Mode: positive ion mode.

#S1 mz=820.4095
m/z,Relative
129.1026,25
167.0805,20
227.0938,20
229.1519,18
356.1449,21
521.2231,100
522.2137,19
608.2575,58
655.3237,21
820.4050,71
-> Low-mass fragments fit 167.0805 C8H11N2O2+. Formula: undetermined. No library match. Retention time: 3.8 min.

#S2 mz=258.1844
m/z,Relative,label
147.0786,84,C10H11O+
159.0768,32,
171.0783,100,
173.0949,15,C12H13O+ loss of C5H11N
198.1024,27,C14H14O+•
199.1077,13,
213.1264,82,C15H17O+ loss of C2H7N
214.1336,26,C15H18O+•
215.1431,59,
258.1855,22,C17H24NO+ (precursor)
-> Composition C17H24NO+; not identified further. This scan alone may not settle the call. (p = 0.90). Retention time: 4.3 min.

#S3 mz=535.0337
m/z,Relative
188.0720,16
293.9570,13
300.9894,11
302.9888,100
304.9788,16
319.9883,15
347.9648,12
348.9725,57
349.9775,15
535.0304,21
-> Formula: undetermined. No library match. Retention time: 4.5 min.

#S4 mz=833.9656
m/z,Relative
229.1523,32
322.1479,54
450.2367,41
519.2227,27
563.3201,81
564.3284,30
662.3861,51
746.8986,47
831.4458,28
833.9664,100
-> Formula: undetermined. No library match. Retention time: 5.1 min.

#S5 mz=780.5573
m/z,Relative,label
146.9811,6,
184.0720,100,
337.2736,4,
361.2724,6,C23H37O3+
389.3018,6,C25H41O3+
575.5123,6,
597.4830,7,
598.4852,6,
721.4747,7,C41H70O8P+ loss of C3H9N
780.5542,16,C44H79NO8P+ (precursor)
-> Ion C44H79NO8P+, likely [M+H]+ of C44H78NO8P; structure open. Likely class: Glycerophospholipids. (p = 0.83). Retention time: 7.7 min.

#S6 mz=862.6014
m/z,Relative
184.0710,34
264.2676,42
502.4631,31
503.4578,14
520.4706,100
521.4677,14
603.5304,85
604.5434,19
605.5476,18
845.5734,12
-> Neutral losses: NH3 to 845.5734. Formula: undetermined. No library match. Retention time: 8.2 min.

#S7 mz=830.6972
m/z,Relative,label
146.9812,5,
184.0730,100,
185.0739,5,
186.0768,4,
236.2357,7,C16H30N+
264.2679,8,C18H34N+
492.4765,13,C32H62NO2+
649.5137,8,C36H74O7P+
773.5082,6,
828.6823,4,
-> Probably PC O-40:1, C48H96NO7P, as [M+H]+. (p = 0.89). Retention time: 9.7 min.

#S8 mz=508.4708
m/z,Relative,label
108.0785,8,
228.2328,7,
250.2571,16,
255.2355,8,
262.2526,100,C18H32N+
280.2605,20,C18H34NO+
323.1449,6,
474.3184,7,
489.8051,7,
506.3598,6,
-> Tentatively the lipid Cer 32:2;O2 (C32H61NO3, [M+H]+). This scan alone may not settle the call. (p = 0.69). Retention time: 10.6 min.

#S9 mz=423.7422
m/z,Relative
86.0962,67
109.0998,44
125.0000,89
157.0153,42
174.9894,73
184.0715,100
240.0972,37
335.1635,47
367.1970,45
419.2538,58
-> Low-mass fragments fit 109.0998 C8H13+, 86.0962 C5H12N+. Formula: undetermined. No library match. Retention time: 13.3 min.

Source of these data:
Sample origin: Homo sapiens
Instrument: maXis
Preparation in this study: Sputum extracted with ethyl acetate then methanol, diluted in methanol with ampicillin internal standard; Bruker maXis Impact II LC-MS/MS, Kinetex C18 UPLC column, 14 min water-acetonitrile gradient.
Sample: material: sputum; method: Bruker maXis Impact II, C18 reversed-phase LC-MS/MS; extract: ethyl acetate and methanol; clinical group: cystic fibrosis
Data set: Longitudinal CF Sputum Samples
Tags: Cystic Fibrosis
Accession: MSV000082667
